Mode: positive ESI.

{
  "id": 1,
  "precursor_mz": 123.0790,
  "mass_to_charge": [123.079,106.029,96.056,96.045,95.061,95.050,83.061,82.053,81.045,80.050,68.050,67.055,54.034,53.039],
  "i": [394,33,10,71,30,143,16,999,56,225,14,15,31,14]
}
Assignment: Small ions: 95.050 C6H7O+, 81.045 C4H5N2+, 80.050 C5H6N+. RT = 5.1 min

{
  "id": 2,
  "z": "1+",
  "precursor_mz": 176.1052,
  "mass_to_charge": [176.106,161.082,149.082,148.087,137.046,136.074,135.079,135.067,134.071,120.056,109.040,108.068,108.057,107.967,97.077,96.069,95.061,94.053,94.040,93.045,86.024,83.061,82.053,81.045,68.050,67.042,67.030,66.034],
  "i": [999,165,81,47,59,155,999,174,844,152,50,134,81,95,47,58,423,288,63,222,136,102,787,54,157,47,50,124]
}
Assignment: Small ions: 135.067 C6H7N4+, 134.071 C7H8N3+, 68.050 C4H6N+. RT = 5.2 min

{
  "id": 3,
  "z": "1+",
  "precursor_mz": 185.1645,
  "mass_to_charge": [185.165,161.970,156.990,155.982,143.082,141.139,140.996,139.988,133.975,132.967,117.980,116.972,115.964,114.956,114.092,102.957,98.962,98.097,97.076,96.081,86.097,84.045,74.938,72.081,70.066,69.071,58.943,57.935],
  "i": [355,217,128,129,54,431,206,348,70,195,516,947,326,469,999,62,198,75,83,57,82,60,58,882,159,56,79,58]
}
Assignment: Ion formula probably C10H21N2O+. Much of the strong signal is not assigned to this ion. RT = 5.2 min

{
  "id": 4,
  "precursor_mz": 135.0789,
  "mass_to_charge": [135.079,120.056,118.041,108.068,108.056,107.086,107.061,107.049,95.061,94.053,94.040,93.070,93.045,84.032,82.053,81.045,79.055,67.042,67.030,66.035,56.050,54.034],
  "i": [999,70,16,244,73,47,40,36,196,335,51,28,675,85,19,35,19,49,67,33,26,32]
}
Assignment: Neutral losses: HCN to 108.068. Small ions: 108.056 C5H6N3+, 95.061 C5H7N2+, 93.045 C5H5N2+. RT = 5.2 min

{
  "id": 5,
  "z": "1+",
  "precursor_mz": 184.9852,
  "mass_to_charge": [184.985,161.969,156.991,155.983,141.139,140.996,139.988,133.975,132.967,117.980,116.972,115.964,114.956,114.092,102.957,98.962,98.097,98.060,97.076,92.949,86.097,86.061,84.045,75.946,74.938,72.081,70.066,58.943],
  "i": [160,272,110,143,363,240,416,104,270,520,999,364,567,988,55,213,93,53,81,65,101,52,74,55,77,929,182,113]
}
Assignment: Neutral losses: CO to 156.991, CO2 to 140.996. RT = 5.2 min

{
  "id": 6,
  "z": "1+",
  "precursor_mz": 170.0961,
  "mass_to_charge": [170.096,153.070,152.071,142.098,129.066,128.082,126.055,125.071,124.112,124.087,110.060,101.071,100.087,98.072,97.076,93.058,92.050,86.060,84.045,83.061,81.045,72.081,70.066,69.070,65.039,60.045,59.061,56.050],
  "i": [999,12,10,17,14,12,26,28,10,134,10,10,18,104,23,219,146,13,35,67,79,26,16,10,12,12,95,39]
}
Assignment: Assigned ions: 92.050 C6H6N+, 70.066 C4H8N+, 56.050 C3H6N+. Ion formula C12H12N+; adduct and structure open. RT = 5.3 min

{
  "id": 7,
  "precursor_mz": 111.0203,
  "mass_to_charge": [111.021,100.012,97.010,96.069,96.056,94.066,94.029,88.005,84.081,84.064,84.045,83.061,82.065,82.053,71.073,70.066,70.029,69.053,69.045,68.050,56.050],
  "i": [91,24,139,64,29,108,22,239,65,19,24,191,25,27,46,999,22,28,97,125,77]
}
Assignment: No confident match or formula. RT = 5.3 min

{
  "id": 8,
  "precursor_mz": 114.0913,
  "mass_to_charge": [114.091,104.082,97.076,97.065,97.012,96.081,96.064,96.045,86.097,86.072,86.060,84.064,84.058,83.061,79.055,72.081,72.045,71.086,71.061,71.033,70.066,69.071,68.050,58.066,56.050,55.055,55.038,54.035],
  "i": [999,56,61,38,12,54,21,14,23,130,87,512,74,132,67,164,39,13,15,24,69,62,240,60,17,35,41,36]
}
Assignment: Fragments: 86.060 C4H8NO+, 79.055 C6H7+, 72.081 C4H10N+, 70.066 C4H8N+, 69.071 C5H9+, 68.050 C4H6N+. Likely formula C6H11NO ([M+H]+, ion C6H12NO+). RT = 5.3 min

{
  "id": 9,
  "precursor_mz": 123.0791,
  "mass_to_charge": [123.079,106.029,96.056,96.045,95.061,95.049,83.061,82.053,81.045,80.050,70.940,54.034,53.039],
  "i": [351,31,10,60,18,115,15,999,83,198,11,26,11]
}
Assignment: Neutral losses: C2H4 to 95.049. Small ions: 95.049 C6H7O+, 81.045 C4H5N2+, 80.050 C5H6N+. RT = 5.3 min

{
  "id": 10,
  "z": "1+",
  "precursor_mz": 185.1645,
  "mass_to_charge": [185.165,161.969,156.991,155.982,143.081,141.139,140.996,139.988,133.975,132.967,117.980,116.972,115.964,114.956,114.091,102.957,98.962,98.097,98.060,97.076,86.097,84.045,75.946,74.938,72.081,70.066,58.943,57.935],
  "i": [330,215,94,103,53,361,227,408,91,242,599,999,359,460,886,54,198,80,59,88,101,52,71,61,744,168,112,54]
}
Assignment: Fragment formulas: 141.139 C8H17N2+, 114.091 C6H12NO+, 72.081 C4H10N+, 70.066 C4H8N+. Ion formula probably C10H21N2O+. Much of the strong signal is not assigned to this ion. RT = 5.4 min

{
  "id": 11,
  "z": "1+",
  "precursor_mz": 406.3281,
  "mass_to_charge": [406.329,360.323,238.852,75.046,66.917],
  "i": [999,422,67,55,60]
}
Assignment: Ion formula probably C23H45NNaO3+. Confidence 0.68. RT = 5.4 min.
Ranked candidates for C23H45NO3 [M+Na]+: 12% 11-(dodecanoylamino)undecanoic acid, CCCCCCCCCCCC(=O)NCCCCCCCCCCC(=O)O; 3% Serinolamide A, CCCCCCCCCCCCCC=CCCC(=O)N(C)C(CO)COC; 85% not listed

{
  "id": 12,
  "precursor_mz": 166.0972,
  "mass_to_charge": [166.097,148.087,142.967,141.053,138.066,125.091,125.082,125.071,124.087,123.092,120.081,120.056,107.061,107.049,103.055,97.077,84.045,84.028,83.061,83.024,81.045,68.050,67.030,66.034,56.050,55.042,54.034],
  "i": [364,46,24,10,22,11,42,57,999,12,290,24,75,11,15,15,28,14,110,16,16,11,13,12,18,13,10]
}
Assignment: Fragment formulas: 124.087 C6H10N3+, 83.061 C4H7N2+. Likely formula C8H11N3O ([M+H]+, ion C8H12N3O+). Confidence 0.83. RT = 5.4 min.
Ranked candidates for C8H11N3O [M+H]+: 10% N-(4,6-dimethylpyrimidin-2-yl)acetamide, CC(=O)Nc1nc(C)cc(C)n1; 90% not listed

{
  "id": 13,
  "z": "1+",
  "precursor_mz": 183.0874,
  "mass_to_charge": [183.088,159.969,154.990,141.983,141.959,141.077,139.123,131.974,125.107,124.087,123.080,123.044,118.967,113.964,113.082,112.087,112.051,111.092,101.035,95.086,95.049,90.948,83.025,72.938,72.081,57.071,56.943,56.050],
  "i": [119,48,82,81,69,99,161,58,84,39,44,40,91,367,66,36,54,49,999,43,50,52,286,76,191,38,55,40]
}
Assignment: Small ions: 101.035 C3H5N2O2+, 83.025 C3H3N2O+, 72.081 C4H10N+. RT = 5.4 min

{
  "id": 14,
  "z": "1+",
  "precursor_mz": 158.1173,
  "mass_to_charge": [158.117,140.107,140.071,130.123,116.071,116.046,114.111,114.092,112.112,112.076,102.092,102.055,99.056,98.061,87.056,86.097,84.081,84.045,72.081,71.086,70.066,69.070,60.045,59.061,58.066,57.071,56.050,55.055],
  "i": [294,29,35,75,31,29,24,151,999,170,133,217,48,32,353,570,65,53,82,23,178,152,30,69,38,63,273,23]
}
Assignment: Fragments: 112.112 C7H14N+, 86.097 C5H12N+, 56.050 C3H6N+. Likely formula C8H15NO2 ([M+H]+, ion C8H16NO2+). Confidence 0.86. RT = 5.4 min.
Ranked candidates for C8H15NO2 [M+H]+: 11% 2-(ethenylamino)-4-methylpentanoic acid, C=CNC(CC(C)C)C(=O)O; 4% 2-methyl-4-(2-methylpropyl)-1,3-oxazolidin-5-one, CC(C)CC1NC(C)OC1=O; 85% not listed

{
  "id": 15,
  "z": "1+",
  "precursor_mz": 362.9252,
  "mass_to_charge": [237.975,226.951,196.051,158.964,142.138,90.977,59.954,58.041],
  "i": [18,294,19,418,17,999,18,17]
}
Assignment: Reads as inorganic or metal-containing ion. Confidence 0.80. RT = 5.5 min

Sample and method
Acquired on: Q Exactive Plus
Run type: pooled QC
Method: positive mode, C8 column, Q Exactive Plus
Data set: Leishmania-8-13-2020-Hamster-liver-gut-spleen-negative
Accession: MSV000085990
